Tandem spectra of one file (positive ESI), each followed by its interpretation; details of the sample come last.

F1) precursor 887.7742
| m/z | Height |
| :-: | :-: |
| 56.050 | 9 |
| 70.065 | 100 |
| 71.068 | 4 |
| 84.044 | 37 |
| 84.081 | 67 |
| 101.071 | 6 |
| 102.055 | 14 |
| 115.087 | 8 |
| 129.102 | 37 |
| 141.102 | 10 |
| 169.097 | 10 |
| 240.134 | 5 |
By mass alone: 169.097 C8H13N2O2+, 141.102 C7H13N2O+, 115.087 C5H11N2O+, 102.055 C4H8NO2+, 101.071 C4H9N2O+, 84.081 C5H10N+, 84.044 C4H6NO+, 70.065 C4H8N+, 56.050 C3H6N+. Formula: undetermined. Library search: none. Retention time: 223 s.

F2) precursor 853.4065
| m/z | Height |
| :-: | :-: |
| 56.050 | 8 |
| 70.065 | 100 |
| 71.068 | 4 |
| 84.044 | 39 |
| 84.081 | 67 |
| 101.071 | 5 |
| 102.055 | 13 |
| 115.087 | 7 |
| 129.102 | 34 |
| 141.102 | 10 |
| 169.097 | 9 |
By mass alone: 169.097 C8H13N2O2+, 141.102 C7H13N2O+, 115.087 C5H11N2O+, 102.055 C4H8NO2+, 101.071 C4H9N2O+, 84.081 C5H10N+, 84.044 C4H6NO+, 70.065 C4H8N+, 56.050 C3H6N+. Formula: undetermined. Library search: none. Retention time: 224 s.

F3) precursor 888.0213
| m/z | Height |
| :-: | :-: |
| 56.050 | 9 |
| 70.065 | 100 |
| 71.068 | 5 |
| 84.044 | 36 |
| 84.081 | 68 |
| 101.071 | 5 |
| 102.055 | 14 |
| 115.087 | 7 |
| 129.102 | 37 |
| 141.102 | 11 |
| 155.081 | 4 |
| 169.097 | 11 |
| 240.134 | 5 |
By mass alone: 169.097 C8H13N2O2+, 141.102 C7H13N2O+, 115.087 C5H11N2O+, 102.055 C4H8NO2+, 84.081 C5H10N+, 84.044 C4H6NO+, 70.065 C4H8N+, 56.050 C3H6N+. Formula: undetermined. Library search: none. Retention time: 224 s.

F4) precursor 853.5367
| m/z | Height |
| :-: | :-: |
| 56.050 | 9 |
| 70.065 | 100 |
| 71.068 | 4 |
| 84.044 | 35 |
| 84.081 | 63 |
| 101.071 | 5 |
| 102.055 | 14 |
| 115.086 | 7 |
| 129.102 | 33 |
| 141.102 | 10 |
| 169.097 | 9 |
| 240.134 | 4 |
By mass alone: 169.097 C8H13N2O2+, 141.102 C7H13N2O+, 115.086 C5H11N2O+, 102.055 C4H8NO2+, 84.081 C5H10N+, 84.044 C4H6NO+, 70.065 C4H8N+, 56.050 C3H6N+. Formula: undetermined. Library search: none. Retention time: 225 s.

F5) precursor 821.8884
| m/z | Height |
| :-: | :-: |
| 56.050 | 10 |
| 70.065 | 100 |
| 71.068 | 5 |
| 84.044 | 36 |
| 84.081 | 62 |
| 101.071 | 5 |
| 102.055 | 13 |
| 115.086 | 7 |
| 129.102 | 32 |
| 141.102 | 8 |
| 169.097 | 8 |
By mass alone: 169.097 C8H13N2O2+, 141.102 C7H13N2O+, 115.086 C5H11N2O+, 102.055 C4H8NO2+, 101.071 C4H9N2O+, 84.081 C5H10N+, 84.044 C4H6NO+, 70.065 C4H8N+, 56.050 C3H6N+. Formula: undetermined. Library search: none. Retention time: 225 s.

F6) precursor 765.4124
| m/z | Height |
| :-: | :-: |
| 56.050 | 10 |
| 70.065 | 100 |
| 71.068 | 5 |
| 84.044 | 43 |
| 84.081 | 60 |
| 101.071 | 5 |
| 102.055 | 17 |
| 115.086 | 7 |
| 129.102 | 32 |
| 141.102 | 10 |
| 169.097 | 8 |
By mass alone: 169.097 C8H13N2O2+, 141.102 C7H13N2O+, 115.086 C5H11N2O+, 102.055 C4H8NO2+, 101.071 C4H9N2O+, 84.081 C5H10N+, 84.044 C4H6NO+, 70.065 C4H8N+, 56.050 C3H6N+. Formula: undetermined. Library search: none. Retention time: 223 s.

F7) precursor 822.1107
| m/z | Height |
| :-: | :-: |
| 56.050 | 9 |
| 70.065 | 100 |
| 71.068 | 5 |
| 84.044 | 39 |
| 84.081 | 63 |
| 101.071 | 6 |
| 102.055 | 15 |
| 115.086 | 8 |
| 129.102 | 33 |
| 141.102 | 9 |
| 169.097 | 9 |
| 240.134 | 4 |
By mass alone: 169.097 C8H13N2O2+, 141.102 C7H13N2O+, 115.086 C5H11N2O+, 102.055 C4H8NO2+, 101.071 C4H9N2O+, 84.081 C5H10N+, 84.044 C4H6NO+, 70.065 C4H8N+, 56.050 C3H6N+. Formula: undetermined. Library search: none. Retention time: 224 s.

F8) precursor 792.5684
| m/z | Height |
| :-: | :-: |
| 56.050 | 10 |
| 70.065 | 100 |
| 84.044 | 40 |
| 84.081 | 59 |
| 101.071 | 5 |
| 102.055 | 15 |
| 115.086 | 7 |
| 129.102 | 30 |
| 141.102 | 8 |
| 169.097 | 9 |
By mass alone: 169.097 C8H13N2O2+, 141.102 C7H13N2O+, 115.086 C5H11N2O+, 102.055 C4H8NO2+, 101.071 C4H9N2O+, 84.081 C5H10N+, 84.044 C4H6NO+, 70.065 C4H8N+, 56.050 C3H6N+. Formula: undetermined. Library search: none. Retention time: 222 s.

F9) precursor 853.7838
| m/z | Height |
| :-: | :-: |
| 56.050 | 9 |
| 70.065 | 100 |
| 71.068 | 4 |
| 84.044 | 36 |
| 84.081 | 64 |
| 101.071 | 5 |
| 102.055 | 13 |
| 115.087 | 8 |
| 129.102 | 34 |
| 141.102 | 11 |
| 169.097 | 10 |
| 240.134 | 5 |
By mass alone: 169.097 C8H13N2O2+, 141.102 C7H13N2O+, 115.087 C5H11N2O+, 102.055 C4H8NO2+, 101.071 C4H9N2O+, 84.081 C5H10N+, 84.044 C4H6NO+, 70.065 C4H8N+, 56.050 C3H6N+. Formula: undetermined. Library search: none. Retention time: 224 s.

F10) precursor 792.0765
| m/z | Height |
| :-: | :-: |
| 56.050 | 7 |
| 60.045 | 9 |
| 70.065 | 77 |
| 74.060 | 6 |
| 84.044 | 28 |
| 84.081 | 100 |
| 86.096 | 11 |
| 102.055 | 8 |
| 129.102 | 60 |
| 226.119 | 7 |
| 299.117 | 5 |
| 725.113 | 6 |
By mass alone: 102.055 C4H8NO2+, 86.096 C5H12N+, 84.081 C5H10N+, 84.044 C4H6NO+, 74.060 C3H8NO+, 70.065 C4H8N+, 60.045 C2H6NO+, 56.050 C3H6N+. Formula: undetermined. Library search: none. Retention time: 214 s.

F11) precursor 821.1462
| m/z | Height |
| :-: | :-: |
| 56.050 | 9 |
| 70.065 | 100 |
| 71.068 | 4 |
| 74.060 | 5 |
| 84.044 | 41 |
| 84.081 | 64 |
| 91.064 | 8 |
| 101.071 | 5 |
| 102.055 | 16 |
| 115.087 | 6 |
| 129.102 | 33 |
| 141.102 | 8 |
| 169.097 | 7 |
By mass alone: 169.097 C8H13N2O2+, 141.102 C7H13N2O+, 115.087 C5H11N2O+, 102.055 C4H8NO2+, 84.081 C5H10N+, 84.044 C4H6NO+, 74.060 C3H8NO+, 70.065 C4H8N+, 56.050 C3H6N+. Formula: undetermined. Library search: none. Retention time: 224 s.

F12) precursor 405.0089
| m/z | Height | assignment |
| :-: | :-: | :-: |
| 91.062 | 10 |  |
| 91.068 | 12 |  |
| 97.028 | 100 | C5H5O2+ |
| 113.034 | 7 | C4H5N2O2+ |
| 136.061 | 7 |  |
| 158.051 | 5 |  |
| 212.029 | 5 |  |
| 273.199 | 4 |  |
| 339.921 | 4 |  |
[M+H]+ of C9H14N2O12P2; best candidate, uncertain: Uridine 5'-diphosphate, O=c1ccn(C2OC(COP(=O)(O)OP(=O)(O)O)C(O)C2O)c(=O)[nH]1. Likely class: Pyrimidine nucleotides. Retention time: 139 s.
Chance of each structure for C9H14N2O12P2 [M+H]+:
- Uridine 5'-diphosphate, O=c1ccn(C2OC(COP(=O)(O)OP(=O)(O)O)C(O)C2O)c(=O)[nH]1, p=0.62
- O=c1ccn(C2OC(CO)C(OP(=O)(O)OP(=O)(O)O)C2O)c(=O)[nH]1, p=0.07
- O=c1ccn(C2OC(COP(=O)(O)O)C(OP(=O)(O)O)C2O)c(=O)[nH]1, p=0.05
- none of these, p=0.26

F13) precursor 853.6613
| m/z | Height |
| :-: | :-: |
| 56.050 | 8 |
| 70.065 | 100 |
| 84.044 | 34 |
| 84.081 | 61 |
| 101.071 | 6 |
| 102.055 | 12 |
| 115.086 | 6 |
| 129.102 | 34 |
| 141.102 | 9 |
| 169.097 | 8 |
By mass alone: 169.097 C8H13N2O2+, 141.102 C7H13N2O+, 115.086 C5H11N2O+, 102.055 C4H8NO2+, 101.071 C4H9N2O+, 84.081 C5H10N+, 84.044 C4H6NO+, 70.065 C4H8N+, 56.050 C3H6N+. Formula: undetermined. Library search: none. Retention time: 224 s.

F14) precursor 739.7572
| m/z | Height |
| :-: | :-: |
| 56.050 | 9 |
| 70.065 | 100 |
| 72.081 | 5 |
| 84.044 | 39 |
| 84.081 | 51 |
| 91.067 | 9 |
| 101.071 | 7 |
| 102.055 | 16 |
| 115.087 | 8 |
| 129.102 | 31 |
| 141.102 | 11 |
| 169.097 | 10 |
By mass alone: 169.097 C8H13N2O2+, 141.102 C7H13N2O+, 115.087 C5H11N2O+, 102.055 C4H8NO2+, 101.071 C4H9N2O+, 84.081 C5H10N+, 84.044 C4H6NO+, 72.081 C4H10N+, 70.065 C4H8N+, 56.050 C3H6N+. Formula: undetermined. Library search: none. Retention time: 225 s.

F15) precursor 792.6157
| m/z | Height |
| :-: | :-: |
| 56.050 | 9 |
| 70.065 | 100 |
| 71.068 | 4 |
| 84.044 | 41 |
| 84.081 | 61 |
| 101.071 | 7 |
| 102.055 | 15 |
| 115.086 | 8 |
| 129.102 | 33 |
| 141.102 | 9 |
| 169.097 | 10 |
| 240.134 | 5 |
By mass alone: 169.097 C8H13N2O2+, 141.102 C7H13N2O+, 115.086 C5H11N2O+, 102.055 C4H8NO2+, 101.071 C4H9N2O+, 84.081 C5H10N+, 84.044 C4H6NO+, 70.065 C4H8N+, 56.050 C3H6N+. Formula: undetermined. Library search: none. Retention time: 223 s.

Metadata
Organism or sample type: Mus musculus
MS platform: Q Exactive
Study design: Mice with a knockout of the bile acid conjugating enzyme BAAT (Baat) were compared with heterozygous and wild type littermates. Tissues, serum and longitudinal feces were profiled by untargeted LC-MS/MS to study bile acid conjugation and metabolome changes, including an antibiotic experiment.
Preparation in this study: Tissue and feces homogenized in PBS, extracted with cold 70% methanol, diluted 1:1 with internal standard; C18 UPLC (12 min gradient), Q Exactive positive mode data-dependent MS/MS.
Material: feces
Extract: 70% methanol
Genotype: Baat knockout
Dataset: BAAT knockout mouse metabolome
